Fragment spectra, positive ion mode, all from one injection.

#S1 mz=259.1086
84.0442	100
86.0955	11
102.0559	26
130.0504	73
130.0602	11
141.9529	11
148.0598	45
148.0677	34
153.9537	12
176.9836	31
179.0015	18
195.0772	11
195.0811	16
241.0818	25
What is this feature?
Low-mass fragments fit 102.0559 C4H8NO2+, 86.0955 C5H12N+. Retention 2.9 min.

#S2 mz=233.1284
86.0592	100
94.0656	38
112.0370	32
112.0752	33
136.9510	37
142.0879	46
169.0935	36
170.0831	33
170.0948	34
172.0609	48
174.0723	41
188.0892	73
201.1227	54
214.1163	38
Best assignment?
Low-mass fragments fit 86.0592 C4H8NO+. Retention 1.2 min.

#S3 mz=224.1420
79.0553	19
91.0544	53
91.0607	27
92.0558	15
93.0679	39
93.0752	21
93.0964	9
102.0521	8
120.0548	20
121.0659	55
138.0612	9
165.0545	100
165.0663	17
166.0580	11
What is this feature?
Precursor loses C3H9N to 165.0663. Low-mass fragments fit 79.0553 C6H7+. Formula candidates: C11H18N3O2+ (score 0.18, explains 44%). Retention 4.1 min.

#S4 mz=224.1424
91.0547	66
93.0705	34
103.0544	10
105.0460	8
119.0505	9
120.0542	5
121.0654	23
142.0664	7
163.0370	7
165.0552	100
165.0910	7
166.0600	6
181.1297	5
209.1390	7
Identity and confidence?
Low-mass fragments fit 93.0705 C7H9+. Formula candidates: C11H18N3O2+ (score 0.21, explains 80%). Retention 4.3 min.

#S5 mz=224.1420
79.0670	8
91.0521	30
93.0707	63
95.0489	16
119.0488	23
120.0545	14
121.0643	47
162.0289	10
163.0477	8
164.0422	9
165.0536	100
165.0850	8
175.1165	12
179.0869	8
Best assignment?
Low-mass fragments fit 93.0707 C7H9+. Formula candidates: C11H18N3O2+ (score 0.22, explains 61%). Retention 3.1 min.

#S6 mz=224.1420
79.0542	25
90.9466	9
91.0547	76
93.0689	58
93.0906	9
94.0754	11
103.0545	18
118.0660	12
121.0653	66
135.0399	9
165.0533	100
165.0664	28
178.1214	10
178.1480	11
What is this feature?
Precursor loses C3H9N to 165.0664. Formula candidates: C11H18N3O2+ (score 0.22, explains 73%). Retention 0.3 min.

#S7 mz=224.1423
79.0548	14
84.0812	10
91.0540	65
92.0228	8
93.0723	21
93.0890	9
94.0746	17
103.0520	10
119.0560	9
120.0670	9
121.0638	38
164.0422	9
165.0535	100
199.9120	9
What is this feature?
Low-mass fragments fit 84.0812 C5H10N+, 79.0548 C6H7+. Retention 2.9 min.

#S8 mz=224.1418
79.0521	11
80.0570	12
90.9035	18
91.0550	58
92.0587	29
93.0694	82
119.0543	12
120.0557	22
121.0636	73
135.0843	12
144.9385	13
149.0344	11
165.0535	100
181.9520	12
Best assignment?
Formula candidates: C11H18N3O2+ (score 0.33, explains 56%). Retention 3.5 min.

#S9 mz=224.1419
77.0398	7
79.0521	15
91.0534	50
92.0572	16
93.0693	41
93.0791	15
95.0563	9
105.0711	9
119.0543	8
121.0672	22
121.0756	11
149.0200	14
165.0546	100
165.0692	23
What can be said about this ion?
Formula candidates: C11H18N3O2+ (score 0.15, explains 54%). Retention 3.6 min.

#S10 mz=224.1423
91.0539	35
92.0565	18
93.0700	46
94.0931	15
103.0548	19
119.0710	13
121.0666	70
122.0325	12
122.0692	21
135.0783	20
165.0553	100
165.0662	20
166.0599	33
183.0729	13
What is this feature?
Precursor loses C3H9N to 165.0662. Formula candidates: C11H18N3O2+ (score 0.21, explains 72%). Retention 3.9 min.

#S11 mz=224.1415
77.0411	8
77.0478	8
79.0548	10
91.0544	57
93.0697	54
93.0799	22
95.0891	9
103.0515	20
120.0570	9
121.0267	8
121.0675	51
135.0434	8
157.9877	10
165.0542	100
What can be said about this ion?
Formula candidates: C11H18N3O2+ (score 0.09, explains 61%). Retention 3.4 min.

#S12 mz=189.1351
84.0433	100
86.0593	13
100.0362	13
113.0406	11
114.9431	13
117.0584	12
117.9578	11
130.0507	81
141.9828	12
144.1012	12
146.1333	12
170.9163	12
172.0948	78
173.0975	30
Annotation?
Low-mass fragments fit 86.0593 C4H8NO+. Retention 2.6 min.

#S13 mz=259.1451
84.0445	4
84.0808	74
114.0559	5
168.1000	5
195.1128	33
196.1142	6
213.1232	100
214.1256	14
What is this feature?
Low-mass fragments fit 114.0559 C5H8NO2+, 84.0808 C5H10N+. Commonly read as 84.0808 (lysine or pipecolate immonium), though other structures fit. Retention 2.3 min.

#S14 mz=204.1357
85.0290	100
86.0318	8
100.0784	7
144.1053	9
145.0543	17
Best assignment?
Ion formula probably C8H18N3O3+. The call may need more than this one scan. Retention 1.4 min.
Annotated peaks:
  85.0290: C4H5O2+

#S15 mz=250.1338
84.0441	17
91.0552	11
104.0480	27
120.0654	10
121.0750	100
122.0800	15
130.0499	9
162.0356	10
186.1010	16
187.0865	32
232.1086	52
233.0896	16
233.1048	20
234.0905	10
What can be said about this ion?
Precursor loses NH3 to 233.1048. Retention 1.7 min.

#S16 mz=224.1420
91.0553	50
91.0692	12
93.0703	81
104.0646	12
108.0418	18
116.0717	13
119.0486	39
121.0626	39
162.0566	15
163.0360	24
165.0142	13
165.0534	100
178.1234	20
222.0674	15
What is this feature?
Low-mass fragments fit 116.0717 C5H10NO2+. Formula candidates: C11H18N3O2+ (score 0.18, explains 53%). Retention 2.7 min.

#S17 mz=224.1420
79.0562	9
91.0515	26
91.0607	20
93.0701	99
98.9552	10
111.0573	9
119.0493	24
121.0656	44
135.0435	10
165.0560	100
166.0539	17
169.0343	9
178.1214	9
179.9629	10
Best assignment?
Low-mass fragments fit 111.0573 C5H7N2O+, 79.0562 C6H7+. Retention 0.4 min.

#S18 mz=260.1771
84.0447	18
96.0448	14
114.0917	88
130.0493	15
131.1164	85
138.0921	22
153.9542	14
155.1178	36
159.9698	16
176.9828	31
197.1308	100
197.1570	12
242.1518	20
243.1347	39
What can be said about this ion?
Formula candidates: C15H22N3O+ (score 0.82, explains 62%). If right, neutral C15H21N3O, [M+H]+. Assuming C15H22N3O+: fragment formulas: 155.1178 C8H15N2O+, 138.0921 C8H12NO+, 131.1164 C6H15N2O+, 114.0917 C6H12NO+, 96.0448 C5H6NO+, 84.0447 C4H6NO+. Retention 3.0 min.

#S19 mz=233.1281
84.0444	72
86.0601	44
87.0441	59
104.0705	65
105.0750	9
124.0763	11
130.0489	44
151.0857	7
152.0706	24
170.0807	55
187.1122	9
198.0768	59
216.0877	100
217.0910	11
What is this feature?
Low-mass fragments fit 104.0705 C4H10NO2+, 87.0441 C4H7O2+, 86.0601 C4H8NO+. Formula candidates: C13H17N2O2+ (score 0.13, explains 67%). Retention 1.5 min.

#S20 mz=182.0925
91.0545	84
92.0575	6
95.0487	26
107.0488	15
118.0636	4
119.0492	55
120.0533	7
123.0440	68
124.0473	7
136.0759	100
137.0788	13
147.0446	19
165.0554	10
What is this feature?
Formula candidates: C8H12N3O2+ (score 0.16, explains 80%). Retention 2.3 min.

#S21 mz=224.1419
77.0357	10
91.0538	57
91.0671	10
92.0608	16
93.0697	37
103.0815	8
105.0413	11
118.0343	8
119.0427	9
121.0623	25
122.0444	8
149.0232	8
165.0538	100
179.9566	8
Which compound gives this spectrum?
Formula candidates: C11H18N3O2+ (score 0.17, explains 58%). Retention 3.8 min.

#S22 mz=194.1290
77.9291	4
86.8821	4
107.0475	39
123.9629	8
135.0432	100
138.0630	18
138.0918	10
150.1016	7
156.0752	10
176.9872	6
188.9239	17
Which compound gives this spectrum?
Formula candidates: C10H16N3O+ (score 0.09, explains 51%). Retention 4.1 min.

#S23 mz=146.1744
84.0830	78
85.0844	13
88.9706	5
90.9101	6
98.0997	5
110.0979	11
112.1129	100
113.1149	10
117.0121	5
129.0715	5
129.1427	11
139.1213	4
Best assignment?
No confident match or formula. Retention 0.5 min.

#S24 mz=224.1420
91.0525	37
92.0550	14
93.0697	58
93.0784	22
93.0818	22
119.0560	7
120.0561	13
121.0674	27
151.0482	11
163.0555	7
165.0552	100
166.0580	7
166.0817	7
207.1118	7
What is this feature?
Formula candidates: C11H18N3O2+ (score 0.52, explains 39%). If right, neutral C11H17N3O2, [M+H]+. Assuming C11H18N3O2+: assigned ions: 207.1118 C11H15N2O2+, 120.0561 C6H6N3+, 93.0697 C7H9+, 91.0525 C7H7+. Retention 3.6 min.

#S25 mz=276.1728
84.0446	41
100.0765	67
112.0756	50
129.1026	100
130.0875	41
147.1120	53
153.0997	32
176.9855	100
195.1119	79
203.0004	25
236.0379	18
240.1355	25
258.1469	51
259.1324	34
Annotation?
Unassigned. Retention 1.4 min.

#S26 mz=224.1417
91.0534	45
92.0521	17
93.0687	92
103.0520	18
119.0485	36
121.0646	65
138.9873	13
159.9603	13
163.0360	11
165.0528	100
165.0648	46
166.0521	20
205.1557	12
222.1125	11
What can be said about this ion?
Precursor loses C3H9N to 165.0648. Formula candidates: C11H18N3O2+ (score 0.34, explains 53%). Retention 4.0 min.

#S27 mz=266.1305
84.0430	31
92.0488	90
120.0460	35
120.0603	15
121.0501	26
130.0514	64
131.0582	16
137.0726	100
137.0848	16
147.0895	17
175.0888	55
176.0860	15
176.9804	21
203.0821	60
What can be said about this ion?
Precursor loses C5H7NO3 to 137.0848. Retention 3.4 min.

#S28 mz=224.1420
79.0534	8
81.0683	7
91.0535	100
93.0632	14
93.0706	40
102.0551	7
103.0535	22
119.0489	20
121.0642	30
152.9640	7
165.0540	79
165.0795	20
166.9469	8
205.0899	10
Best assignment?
Low-mass fragments fit 102.0551 C4H8NO2+, 93.0706 C7H9+. Formula candidates: C11H18N3O2+ (score 0.31, explains 66%). Retention 4.1 min.

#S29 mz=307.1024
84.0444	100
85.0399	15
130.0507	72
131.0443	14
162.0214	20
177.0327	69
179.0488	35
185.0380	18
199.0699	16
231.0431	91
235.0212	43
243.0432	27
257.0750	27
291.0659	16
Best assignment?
Low-mass fragments fit 85.0399 C3H5N2O+. Retention 3.2 min.
